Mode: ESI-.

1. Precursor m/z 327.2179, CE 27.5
(59.014, 0.040) = C2H3O2-
(111.082, 0.086) = C7H11O-
(126.904, 0.031)
(162.839, 0.058)
(168.914, 0.038)
(169.123, 0.037) = C10H17O2-
(171.103, 0.025) = C9H15O3-
(197.118, 0.473) = C11H17O3-
(198.122, 0.030)
(199.134, 0.102) = C11H19O3-
(211.134, 0.075) = C12H19O3-
(291.197, 0.032) = C18H27O3-
(309.208, 0.053) = C18H29O4-
(327.218, 1.000) = C18H31O5- precursor
Identity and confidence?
Likely formula C18H32O5 ([M-H]-, ion C18H31O5-). Likely class: Fatty Acyls. Confidence 0.97.

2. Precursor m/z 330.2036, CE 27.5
(73.041, 0.066) = C2H5N2O-
(130.087, 1.000) = C6H12NO2-
(131.091, 0.024)
(139.088, 0.049) = C7H11N2O-
(140.072, 0.075) = C7H10NO2-
(141.103, 0.033)
(143.119, 0.066) = C7H15N2O-
(169.098, 0.091) = C8H13N2O2-
(199.109, 0.083) = C9H15N2O3-
(199.182, 0.345) = C11H23N2O-
(256.203, 0.169) = C13H26N3O2-
(300.193, 0.215) = C14H26N3O4-
(312.192, 0.029)
(330.203, 0.697) = C15H28N3O5- precursor
Which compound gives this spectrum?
[M-H]- of C15H29N3O5; a weak lead is Ser-Leu-Ile, CCC(C)C(NC(=O)C(CC(C)C)NC(=O)C(N)CO)C(=O)O or something close to it. Likely class: Carboxylic acids and derivatives. Confidence 0.51.
Candidates for C15H29N3O5 [M-H]-, with the chance of each: Ser-Leu-Leu, CC(C)CC(NC(=O)C(CC(C)C)NC(=O)C(N)CO)C(=O)O, p=0.06; Ser-Ile-Leu, CCC(C)C(NC(=O)C(N)CO)C(=O)NC(CC(C)C)C(=O)O, p=0.05; Ser-Ile-Ile, CCC(C)C(NC(=O)C(NC(=O)C(N)CO)C(C)CC)C(=O)O, p=0.04; Ser-Leu-Ile, CCC(C)C(NC(=O)C(CC(C)C)NC(=O)C(N)CO)C(=O)O, p=0.04; other, p=0.81

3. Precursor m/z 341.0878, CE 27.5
(59.014, 0.055) = C2H3O2-
(89.025, 0.036)
(114.056, 0.140)
(133.030, 0.044) = C8H5O2-
(135.045, 1.000) = C8H7O2-
(136.049, 0.061)
(146.037, 0.159) = C9H6O2-•
(161.025, 0.120) = C9H5O3-
(161.061, 0.044) = C10H9O2-
(164.048, 0.110) = C9H8O3-•
(179.035, 0.897) = C9H7O4-
(179.071, 0.213) = C10H11O3-
(180.039, 0.047)
(341.088, 0.096) = C15H17O9- precursor
What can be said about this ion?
[M-H]- of C15H18O9; probably Caffeic acid 3-glucoside, O=C(O)C=Cc1ccc(O)c(OC2OC(CO)C(O)C(O)C2O)c1 or a near isomer. Likely class: Organooxygen compounds. Confidence 0.83.
Candidates for C15H18O9 [M-H]-, with the chance of each: Glucocaffeic acid, O=C(O)C=Cc1ccc(OC2OC(CO)C(O)C(O)C2O)c(O)c1, p=0.10; Caffeic acid hexoside, O=C(C=Cc1ccc(O)c(O)c1)OC1OC(CO)C(O)C(O)C1O, p=0.10; Caffeic acid 3-glucoside, O=C(O)C=Cc1ccc(O)c(OC2OC(CO)C(O)C(O)C2O)c1, p=0.06; other, p=0.74

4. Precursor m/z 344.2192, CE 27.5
(74.025, 0.948) = C2H4NO2-
(129.104, 0.448) = C6H13N2O-
(133.030, 0.163) = C8H5O2-
(134.033, 0.185)
(135.045, 0.144) = C8H7O2-
(143.119, 0.344) = C7H15N2O-
(161.025, 0.421) = C9H5O3-
(162.028, 0.654)
(163.030, 0.319)
(164.032, 0.303) = C3H6N3O5-
(225.161, 0.224) = C12H21N2O2-
(256.203, 0.312) = C13H26N3O2-
(300.193, 1.000) = C14H26N3O4-
(344.219, 0.342) = C16H30N3O5- precursor
Annotation?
Likely formula C16H31N3O5 ([M-H]-, ion C16H30N3O5-). Confidence 0.80.
Candidates for C16H31N3O5 [M-H]-, with the chance of each: Ile-Ile-Thr, CCC(C)C(N)C(=O)NC(C(=O)NC(C(=O)O)C(C)O)C(C)CC, p=0.14; Ile-Leu-Thr, CCC(C)C(N)C(=O)NC(CC(C)C)C(=O)NC(C(=O)O)C(C)O, p=0.07; Leu-Thr-Leu, CC(C)CC(N)C(=O)NC(C(=O)NC(CC(C)C)C(=O)O)C(C)O, p=0.06; Thr-Leu-Ile, CCC(C)C(NC(=O)C(CC(C)C)NC(=O)C(N)C(C)O)C(=O)O, p=0.05; Leu-Ile-Thr, CCC(C)C(NC(=O)C(N)CC(C)C)C(=O)NC(C(=O)O)C(C)O, p=0.05; other, p=0.63

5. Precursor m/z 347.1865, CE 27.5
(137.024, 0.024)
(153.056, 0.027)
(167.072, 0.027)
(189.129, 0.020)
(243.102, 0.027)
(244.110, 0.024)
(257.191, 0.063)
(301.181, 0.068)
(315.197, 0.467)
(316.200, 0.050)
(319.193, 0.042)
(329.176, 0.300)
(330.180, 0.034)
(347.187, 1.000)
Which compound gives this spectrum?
Composition C20H27O5-; not identified further.

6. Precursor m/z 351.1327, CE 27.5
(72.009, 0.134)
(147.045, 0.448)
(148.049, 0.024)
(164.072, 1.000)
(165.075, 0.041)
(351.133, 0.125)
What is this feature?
Small ions: 72.009 C2H2NO2-. Tentative formulas, best first: C18H18F3N2O2- (85% of fragment height).

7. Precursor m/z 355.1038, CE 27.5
(106.066, 0.100)
(130.087, 0.050)
(133.030, 0.047) = C8H5O2-
(134.038, 0.058)
(137.024, 0.055) = C7H5O3-
(150.056, 0.074)
(160.017, 0.046)
(161.025, 0.104) = C9H5O3-
(175.040, 0.066) = C10H7O3-
(193.051, 1.000) = C10H9O4-
(194.056, 0.052)
(355.103, 0.057) = C16H19O9- precursor
What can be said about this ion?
[M-H]- of C16H20O9; probably Feruloyl Hexoside, COc1cc(C=CC(=O)OC2OC(CO)C(O)C(O)C2O)ccc1O or a near isomer. Likely class: Organooxygen compounds. Confidence 0.77.

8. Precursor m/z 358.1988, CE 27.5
(71.014, 0.183) = C3H3O2-
(88.041, 0.249) = C3H6NO2-
(109.030, 0.115) = C6H5O2-
(115.004, 0.266) = C4H3O4-
(116.072, 0.285) = C5H10NO2-
(129.104, 0.142) = C6H13N2O-
(130.088, 0.144) = C6H12NO2-
(135.045, 1.000) = C8H7O2-
(149.061, 0.211) = C9H9O2-
(161.061, 0.113) = C10H9O2-
(179.035, 0.430) = C9H7O4-
(242.187, 0.557) = C12H24N3O2-
(243.171, 0.268)
(358.197, 0.740) = C16H28N3O6- precursor
Identity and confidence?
Tentative composition C16H28N3O6-. Confidence 0.82.
Candidates for C16H29N3O6 [M-H]-, with the chance of each: Leu-Leu-Asp, CC(C)CC(N)C(=O)NC(CC(C)C)C(=O)NC(CC(=O)O)C(=O)O, p=0.14; Ile-Leu-Asp, CCC(C)C(N)C(=O)NC(CC(C)C)C(=O)NC(CC(=O)O)C(=O)O, p=0.13; Ile-Ile-Asp, CCC(C)C(N)C(=O)NC(C(=O)NC(CC(=O)O)C(=O)O)C(C)CC, p=0.11; Leu-Ile-Asp, CCC(C)C(NC(=O)C(N)CC(C)C)C(=O)NC(CC(=O)O)C(=O)O, p=0.08; other, p=0.54
